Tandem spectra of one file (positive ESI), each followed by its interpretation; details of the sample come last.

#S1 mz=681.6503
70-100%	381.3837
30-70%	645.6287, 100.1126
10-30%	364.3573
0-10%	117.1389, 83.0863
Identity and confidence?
The ion is C42H85N2O4+. It comes off at 1733 s.

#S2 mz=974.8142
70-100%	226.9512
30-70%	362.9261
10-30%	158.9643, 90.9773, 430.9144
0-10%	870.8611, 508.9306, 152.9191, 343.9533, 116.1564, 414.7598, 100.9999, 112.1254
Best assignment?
Likely salt cluster ion: C14H10O24F6Na13+. It comes off at 1736 s.

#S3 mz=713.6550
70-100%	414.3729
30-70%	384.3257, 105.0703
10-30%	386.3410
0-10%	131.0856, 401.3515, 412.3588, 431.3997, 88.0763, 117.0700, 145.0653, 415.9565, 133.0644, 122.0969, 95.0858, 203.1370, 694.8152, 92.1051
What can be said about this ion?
Fragments with one fitting formula: 131.0856 C10H11+, 105.0703 C8H9+, 88.0763 C4H10NO+. No confident formula. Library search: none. It comes off at 1736 s.

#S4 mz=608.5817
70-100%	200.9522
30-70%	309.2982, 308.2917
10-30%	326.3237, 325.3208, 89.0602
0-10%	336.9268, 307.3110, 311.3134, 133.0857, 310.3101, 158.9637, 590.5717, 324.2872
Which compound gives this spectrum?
Best ion formula, uncertain: C38H75N2O3+. What was isolated is the M+1 isotope of that ion. It comes off at 1736 s.

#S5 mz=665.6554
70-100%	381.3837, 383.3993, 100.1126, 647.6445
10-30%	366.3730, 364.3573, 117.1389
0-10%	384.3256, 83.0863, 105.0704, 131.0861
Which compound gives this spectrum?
C42H85N2O3+; most likely C42H84N2O3 as [M+H]+. No structure assigned. It comes off at 1737 s.

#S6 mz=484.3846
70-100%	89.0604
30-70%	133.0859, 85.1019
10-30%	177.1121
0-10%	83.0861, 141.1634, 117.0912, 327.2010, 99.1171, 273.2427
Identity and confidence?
Tentatively CCCCCCCCCCOCCOCCOCCOCCOCCOCCOCCO or a related isomer (C24H50O8, [M+NH4]+). It comes off at 1738 s.
Peaks: 177.1121 C8H17O4+ | 141.1634 C10H21+ | 133.0859 C6H13O3+ | 117.0912 C6H13O2+ | 99.1171 C7H15+ | 89.0604 C4H9O2+ | 85.1019 C6H13+ | 83.0861 C6H11+
Ranked candidates for C24H50O8 [M+NH4]+: CCCCCCCCCCOCCOCCOCCOCCOCCOCCOCCO (0.53) | something else (0.47)

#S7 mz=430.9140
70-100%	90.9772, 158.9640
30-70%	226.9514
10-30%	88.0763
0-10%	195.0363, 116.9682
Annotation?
Likely salt cluster ion: C6H6O12Na7+. It comes off at 1738 s.

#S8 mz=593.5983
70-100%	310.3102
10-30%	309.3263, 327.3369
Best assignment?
The ion is C38H77N2O2+. It comes off at 1738 s.

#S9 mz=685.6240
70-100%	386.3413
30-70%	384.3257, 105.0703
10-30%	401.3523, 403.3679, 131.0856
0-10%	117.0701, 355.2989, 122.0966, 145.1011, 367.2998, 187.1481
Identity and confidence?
Best ion formula, uncertain: C44H81N2O3+. It comes off at 1741 s.

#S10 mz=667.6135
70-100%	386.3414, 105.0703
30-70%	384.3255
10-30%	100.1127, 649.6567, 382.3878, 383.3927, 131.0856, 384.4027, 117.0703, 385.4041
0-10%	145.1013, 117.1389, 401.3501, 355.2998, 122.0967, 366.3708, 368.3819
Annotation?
Fragments with one fitting formula: 131.0856 C10H11+, 117.0703 C9H9+, 105.0703 C8H9+, 100.1127 C6H14N+. No confident formula. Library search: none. It comes off at 1742 s.

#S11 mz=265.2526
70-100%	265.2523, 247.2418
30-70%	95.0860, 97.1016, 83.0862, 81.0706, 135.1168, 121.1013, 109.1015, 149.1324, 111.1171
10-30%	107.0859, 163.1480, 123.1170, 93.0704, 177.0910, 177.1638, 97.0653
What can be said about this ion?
The ion is C18H33O+. It comes off at 1743 s.
Peaks: 265.2523 C18H33O+ precursor | 177.1638 C13H21+ (C5H12O lost) | 163.1480 C12H19+ | 149.1324 C11H17+ | 135.1168 C10H15+ | 123.1170 C9H15+ | 121.1013 C9H13+ | 111.1171 C8H15+ | 109.1015 C8H13+ | 107.0859 C8H11+ | 97.1016 C7H13+ | 97.0653 C6H9O+ | 95.0860 C7H11+ | 93.0704 C7H9+ | 83.0862 C6H11+ | 81.0706 C6H9+

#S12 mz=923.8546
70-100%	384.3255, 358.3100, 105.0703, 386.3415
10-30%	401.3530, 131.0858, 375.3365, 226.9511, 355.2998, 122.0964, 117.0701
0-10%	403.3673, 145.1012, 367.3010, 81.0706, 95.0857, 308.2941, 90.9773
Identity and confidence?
Fragments with one fitting formula: 131.0858 C10H11+, 122.0964 C8H12N+, 117.0701 C9H9+, 105.0703 C8H9+. No confident formula. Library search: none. It comes off at 1743 s.

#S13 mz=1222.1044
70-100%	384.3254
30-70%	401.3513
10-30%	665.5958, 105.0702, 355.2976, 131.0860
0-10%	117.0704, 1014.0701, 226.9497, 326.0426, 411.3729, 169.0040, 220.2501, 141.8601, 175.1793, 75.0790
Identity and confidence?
Fragments with one fitting formula: 131.0860 C10H11+, 117.0704 C9H9+, 105.0702 C8H9+. No confident formula. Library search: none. It comes off at 1743 s.

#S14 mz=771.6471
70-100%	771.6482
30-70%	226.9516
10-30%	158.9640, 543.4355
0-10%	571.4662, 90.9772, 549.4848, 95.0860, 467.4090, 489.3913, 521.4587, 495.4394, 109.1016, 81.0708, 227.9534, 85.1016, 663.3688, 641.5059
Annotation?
Best ion formula, uncertain: C47H88NaO6+. A better scan would help confirm this. It comes off at 1745 s.

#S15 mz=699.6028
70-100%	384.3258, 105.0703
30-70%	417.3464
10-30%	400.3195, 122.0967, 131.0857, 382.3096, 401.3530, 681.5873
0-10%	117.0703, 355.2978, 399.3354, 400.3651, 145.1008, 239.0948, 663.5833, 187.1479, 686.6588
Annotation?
Best ion formula, uncertain: C44H79N2O4+. It comes off at 1747 s.
Peaks: 663.5833 C44H75N2O2+ (2 H2O lost) | 401.3530 C26H45N2O+ | 355.2978 C20H39N2O3+ | 187.1479 C14H19+ | 145.1008 C11H13+ | 131.0857 C10H11+ | 122.0967 C8H12N+ | 117.0703 C9H9+ | 105.0703 C8H9+
Ranked candidates for C44H78N2O4 [M+H]+: CCCCCCC(O)CC=CCCCCCCCC(=O)NCc1cccc(CNC(=O)CCCCCCCCCCC(O)CCCCCC)c1 (in silico) (0.15) | something else (0.85)

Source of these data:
Sample origin: Homo sapiens
MS platform: Exactive (Thermo Scientific)
Treatment: untreated control
Strain: HepG2
Material: hepatoma cells
Extract: chloroform/methanol
Project: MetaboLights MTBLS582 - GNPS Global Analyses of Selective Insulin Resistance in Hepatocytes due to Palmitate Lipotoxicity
